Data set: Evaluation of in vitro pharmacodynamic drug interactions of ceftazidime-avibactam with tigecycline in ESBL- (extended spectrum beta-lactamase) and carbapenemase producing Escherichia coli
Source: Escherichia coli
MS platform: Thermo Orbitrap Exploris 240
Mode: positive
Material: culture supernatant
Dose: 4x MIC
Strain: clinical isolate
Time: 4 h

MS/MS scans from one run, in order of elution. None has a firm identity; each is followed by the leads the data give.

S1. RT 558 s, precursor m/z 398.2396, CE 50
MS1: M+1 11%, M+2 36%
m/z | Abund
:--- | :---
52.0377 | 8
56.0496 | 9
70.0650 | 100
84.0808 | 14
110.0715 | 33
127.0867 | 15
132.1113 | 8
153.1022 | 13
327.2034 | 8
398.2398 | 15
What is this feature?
Ion C18H32N5O5+, likely [M+H]+ of C18H31N5O5; structure open. Confidence 0.87.
Peak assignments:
- m/z 56.0496 C3H6N+
- m/z 70.0650 C4H8N+
- m/z 84.0808 C5H10N+
- m/z 110.0715 C5H8N3+
- m/z 127.0867 C6H11N2O+
- m/z 153.1022 C8H13N2O+
- m/z 398.2398 C18H32N5O5+ precursor
Chance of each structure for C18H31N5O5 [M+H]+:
- NCCCCC(NC(=O)C1CCCN1C(=O)C1CCCN1C(=O)CN)C(=O)O (in silico) (0.13)
- NCCCCC(NC(=O)C1CCCN1C(=O)CNC(=O)C1CCCN1)C(=O)O (in silico) (0.04)
- other (0.83)

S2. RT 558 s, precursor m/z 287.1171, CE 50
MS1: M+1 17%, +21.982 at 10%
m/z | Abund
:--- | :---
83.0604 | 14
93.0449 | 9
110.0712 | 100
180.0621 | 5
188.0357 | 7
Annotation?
Ion C11H19N4O3S+, likely [M+H]+ of C11H18N4O3S; structure open. Likely class: Carboxylic acids and derivatives. This scan alone may not settle the call. Confidence 0.93.
Peak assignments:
- m/z 83.0604 C4H7N2+
- m/z 93.0449 C5H5N2+
- m/z 110.0712 C5H8N3+
Chance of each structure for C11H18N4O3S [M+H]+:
- Histidylmethionine, CSCCC(NC(=O)C(N)Cc1c[nH]cn1)C(=O)O (0.29)
- methionylhistidine, CSCCC(N)C(=O)NC(Cc1cnc[nH]1)C(=O)O (0.05)
- other (0.66)

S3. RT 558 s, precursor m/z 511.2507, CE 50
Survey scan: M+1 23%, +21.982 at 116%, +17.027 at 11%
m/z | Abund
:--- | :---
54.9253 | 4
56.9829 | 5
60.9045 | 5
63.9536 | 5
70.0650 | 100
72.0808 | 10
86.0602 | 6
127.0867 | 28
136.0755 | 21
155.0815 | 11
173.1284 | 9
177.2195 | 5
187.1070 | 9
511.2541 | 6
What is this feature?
[M+H]+ of C22H34N6O8; a weak lead is CC(NC(=O)C1CCCN1C(=O)CNC(=O)C1CC(O)CN1C(=O)C1CCCN1C(=O)CN)C(=O)O or something close to it. Confidence 0.51.
Peak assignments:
- m/z 70.0650 C4H8N+
- m/z 72.0808 C4H10N+
- m/z 86.0602 C4H8NO+
- m/z 127.0867 C6H11N2O+
- m/z 136.0755 C8H10NO+
- m/z 155.0815 C7H11N2O2+
- m/z 173.1284 C8H17N2O2+
- m/z 187.1070 C8H15N2O3+
- m/z 511.2541 C22H35N6O8+ precursor
Chance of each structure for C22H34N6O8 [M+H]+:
- CC(NC(=O)C1CCCN1C(=O)CNC(=O)C1CC(O)CN1C(=O)C1CCCN1C(=O)CN)C(=O)O (0.51)
- other (0.49)

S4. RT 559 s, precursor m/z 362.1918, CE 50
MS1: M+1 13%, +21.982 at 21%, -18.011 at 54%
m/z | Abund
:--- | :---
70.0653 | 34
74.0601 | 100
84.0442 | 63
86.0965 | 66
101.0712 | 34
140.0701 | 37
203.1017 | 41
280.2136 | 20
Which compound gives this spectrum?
[M+H]+ of C15H27N3O7; a weak lead is Thr-Glu-Ile, CCC(C)C(NC(=O)C(CCC(=O)O)NC(=O)C(N)C(C)O)C(=O)O or something close to it. Confidence 0.51.
Peak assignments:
- m/z 70.0653 C4H8N+
- m/z 74.0601 C3H8NO+
- m/z 84.0442 C4H6NO+
- m/z 86.0965 C5H12N+
- m/z 101.0712 C4H9N2O+
- m/z 140.0701 C7H10NO2+
- m/z 203.1017 C8H15N2O4+

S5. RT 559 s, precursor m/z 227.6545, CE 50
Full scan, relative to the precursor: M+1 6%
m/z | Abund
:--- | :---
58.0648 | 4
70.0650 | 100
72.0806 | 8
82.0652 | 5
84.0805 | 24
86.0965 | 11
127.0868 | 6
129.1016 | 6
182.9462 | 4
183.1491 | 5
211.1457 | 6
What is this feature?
Unassigned.

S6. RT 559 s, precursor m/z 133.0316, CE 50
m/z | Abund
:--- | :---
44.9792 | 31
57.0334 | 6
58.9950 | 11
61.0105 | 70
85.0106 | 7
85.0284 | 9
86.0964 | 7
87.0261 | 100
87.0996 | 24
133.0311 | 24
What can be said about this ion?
Ion C5H9O2S+, likely [M+H]+ of C5H8O2S; structure open. Confidence 0.73. The spectrum may be mixed.
Peak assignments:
- m/z 44.9792 CHS+ loss of C4H8O2
- m/z 57.0334 C3H5O+ loss of C2H4OS
- m/z 58.9950 C2H3S+ loss of C3H6O2
- m/z 61.0105 C2H5S+ loss of C3H4O2
- m/z 85.0106 C4H5S+ loss of CH4O2
- m/z 85.0284 C4H5O2+ loss of CH4S
- m/z 87.0261 C4H7S+ loss of CH2O2
- m/z 133.0311 C5H9O2S+ precursor
Chance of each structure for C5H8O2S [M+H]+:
- 3-methylsulfanyloxolan-2-one, CSC1CCOC1=O (0.19)
- other (0.81)

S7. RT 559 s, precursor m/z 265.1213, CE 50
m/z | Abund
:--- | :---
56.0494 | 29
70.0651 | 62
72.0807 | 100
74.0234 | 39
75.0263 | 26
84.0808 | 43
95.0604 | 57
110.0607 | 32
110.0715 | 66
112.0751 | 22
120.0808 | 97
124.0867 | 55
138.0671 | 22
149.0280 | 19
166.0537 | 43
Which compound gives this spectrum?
Ion C10H21N2O4S+, likely [M+H]+ of C10H20N2O4S; structure open. Likely class: Carboxylic acids and derivatives. Confidence 0.88. The spectrum may be mixed.
Peak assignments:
- m/z 56.0494 C3H6N+
- m/z 70.0651 C4H8N+
- m/z 72.0807 C4H10N+
- m/z 74.0234 C2H4NO2+
- m/z 75.0263 C3H7S+
- m/z 84.0808 C5H10N+
- m/z 95.0604 C5H7N2+
- m/z 110.0607 C6H8NO+
- m/z 120.0808 C8H10N+
- m/z 138.0671 C8H10O2+•
- m/z 166.0537 C5H12NO3S+ loss of C5H9NO
Chance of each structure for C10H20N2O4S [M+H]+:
- CC(C)C(N)C(=O)NC(CC[S+](C)[O-])C(=O)O (0.21)
- other (0.79)

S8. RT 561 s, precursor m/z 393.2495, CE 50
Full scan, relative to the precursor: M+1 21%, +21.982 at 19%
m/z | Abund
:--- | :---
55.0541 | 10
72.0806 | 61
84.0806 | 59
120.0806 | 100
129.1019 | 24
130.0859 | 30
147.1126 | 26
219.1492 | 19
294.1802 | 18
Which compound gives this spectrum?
[M+H]+ of C20H32N4O4; a weak lead is valylphenylalanyllysine, CC(C)C(N)C(=O)NC(Cc1ccccc1)C(=O)NC(CCCCN)C(=O)O or something close to it. Likely class: Polypeptides. Confidence 0.69.
Peak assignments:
- m/z 55.0541 C4H7+
- m/z 72.0806 C4H10N+
- m/z 84.0806 C5H10N+
- m/z 120.0806 C8H10N+
- m/z 129.1019 C6H13N2O+
- m/z 130.0859 C6H12NO2+
- m/z 147.1126 C6H15N2O2+
- m/z 219.1492 C13H19N2O+
- m/z 294.1802 C15H24N3O3+ loss of C5H9NO
Chance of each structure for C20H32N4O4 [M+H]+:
- valylphenylalanyllysine, CC(C)C(N)C(=O)NC(Cc1ccccc1)C(=O)NC(CCCCN)C(=O)O (0.69)
- other (0.31)

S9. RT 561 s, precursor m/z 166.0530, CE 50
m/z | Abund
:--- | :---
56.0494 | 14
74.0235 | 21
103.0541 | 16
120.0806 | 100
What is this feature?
Ion formula probably C5H12NO3S+. This scan alone may not settle the call. Some main peaks are unassigned, so the spectrum may be mixed. The spectrum may be mixed.

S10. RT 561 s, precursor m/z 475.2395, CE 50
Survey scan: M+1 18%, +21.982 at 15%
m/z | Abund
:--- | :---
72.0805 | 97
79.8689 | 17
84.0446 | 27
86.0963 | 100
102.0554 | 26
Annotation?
The ion is C20H35N4O9+. Likely class: Polypeptides. This scan alone may not settle the call. Confidence 0.98.
Peak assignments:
- m/z 72.0805 C4H10N+
- m/z 84.0446 C4H6NO+
- m/z 86.0963 C5H12N+
- m/z 102.0554 C4H8NO2+

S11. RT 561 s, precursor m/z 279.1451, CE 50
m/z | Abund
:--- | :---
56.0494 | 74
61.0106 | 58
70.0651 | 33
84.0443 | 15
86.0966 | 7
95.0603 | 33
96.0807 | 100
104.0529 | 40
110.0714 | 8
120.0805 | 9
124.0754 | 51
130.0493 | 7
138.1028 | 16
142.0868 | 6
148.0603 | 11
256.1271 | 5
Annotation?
Ion formula probably C13H19N4O3+. Confidence 0.63. The spectrum may be mixed.
Peak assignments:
- m/z 56.0494 C3H6N+
- m/z 70.0651 C4H8N+
- m/z 84.0443 C4H6NO+
- m/z 86.0966 C5H12N+
- m/z 95.0603 C5H7N2+
- m/z 96.0807 C6H10N+
- m/z 110.0714 C5H8N3+
- m/z 120.0805 C8H10N+
- m/z 124.0754 C7H10NO+
- m/z 130.0493 C5H8NO3+
- m/z 138.1028 C7H12N3+
- m/z 142.0868 C7H12NO2+
Chance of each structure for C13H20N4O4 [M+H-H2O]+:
- O=C(O)C(Cc1cnc[nH]1)NCCN1CCCC1C(=O)O (0.22)
- other (0.78)

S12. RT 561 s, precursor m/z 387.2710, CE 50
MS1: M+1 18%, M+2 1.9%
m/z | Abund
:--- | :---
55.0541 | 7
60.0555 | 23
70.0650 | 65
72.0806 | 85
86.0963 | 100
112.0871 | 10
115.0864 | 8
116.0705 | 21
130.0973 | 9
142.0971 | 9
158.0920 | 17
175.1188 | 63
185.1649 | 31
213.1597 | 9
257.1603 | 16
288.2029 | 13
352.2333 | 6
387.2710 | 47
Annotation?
[M+H]+ of C17H34N6O4; a weak lead is VIR, CCC(C)C(NC(=O)C(N)C(C)C)C(=O)NC(CCCN=C(N)N)C(=O)O or something close to it. Likely class: Polypeptides. Confidence 0.52.
Peak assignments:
- m/z 55.0541 C4H7+
- m/z 70.0650 C4H8N+
- m/z 72.0806 C4H10N+
- m/z 86.0963 C5H12N+
- m/z 112.0871 C5H10N3+
- m/z 115.0864 C5H11N2O+
- m/z 116.0705 C5H10NO2+
- m/z 130.0973 C5H12N3O+
- m/z 142.0971 C6H12N3O+
- m/z 158.0920 C6H12N3O2+
- m/z 175.1188 C6H15N4O2+
- m/z 185.1649 C10H21N2O+
- m/z 213.1597 C11H21N2O2+
- m/z 257.1603 C11H21N4O3+
- m/z 288.2029 C12H26N5O3+ loss of C5H9NO
- m/z 352.2333 C17H30N5O3+ loss of H2O + NH3
- m/z 387.2710 C17H35N6O4+ precursor
Chance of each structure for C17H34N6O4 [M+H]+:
- VIR, CCC(C)C(NC(=O)C(N)C(C)C)C(=O)NC(CCCN=C(N)N)C(=O)O (0.18)
- valylleucylarginine, CC(C)CC(NC(=O)C(N)C(C)C)C(=O)NC(CCCN=C(N)N)C(=O)O (0.10)
- other (0.72)

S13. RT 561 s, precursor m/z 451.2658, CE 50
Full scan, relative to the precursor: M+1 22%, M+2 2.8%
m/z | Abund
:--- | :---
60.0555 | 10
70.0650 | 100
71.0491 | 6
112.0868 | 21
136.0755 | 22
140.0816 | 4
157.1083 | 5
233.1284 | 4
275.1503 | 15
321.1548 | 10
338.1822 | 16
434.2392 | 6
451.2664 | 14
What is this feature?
[M+H]+ of C21H34N6O5; a weak lead is Arg-Tyr-Ile, CCC(C)C(NC(=O)C(Cc1ccc(O)cc1)NC(=O)C(N)CCCN=C(N)N)C(=O)O or something close to it. Confidence 0.52.
Peak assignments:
- m/z 70.0650 C4H8N+
- m/z 71.0491 C4H7O+
- m/z 112.0868 C5H10N3+
- m/z 136.0755 C8H10NO+
- m/z 140.0816 C6H10N3O+
- m/z 157.1083 C6H13N4O+
- m/z 233.1284 C13H17N2O2+
- m/z 275.1503 C14H19N4O2+
- m/z 321.1548 C15H21N4O4+
- m/z 338.1822 C15H24N5O4+
- m/z 434.2392 C21H32N5O5+ loss of NH3
- m/z 451.2664 C21H35N6O5+ precursor

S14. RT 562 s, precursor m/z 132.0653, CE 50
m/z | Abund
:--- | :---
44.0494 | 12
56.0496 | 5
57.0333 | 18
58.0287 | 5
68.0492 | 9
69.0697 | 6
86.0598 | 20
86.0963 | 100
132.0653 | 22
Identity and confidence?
The ion is C5H10NO3+. Some main peaks are unassigned, so the spectrum may be mixed. The spectrum may be mixed.

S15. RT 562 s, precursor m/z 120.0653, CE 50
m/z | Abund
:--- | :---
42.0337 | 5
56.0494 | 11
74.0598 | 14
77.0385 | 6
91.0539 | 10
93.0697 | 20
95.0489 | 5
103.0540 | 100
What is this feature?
The ion is C4H10NO3+. The spectrum may be mixed.
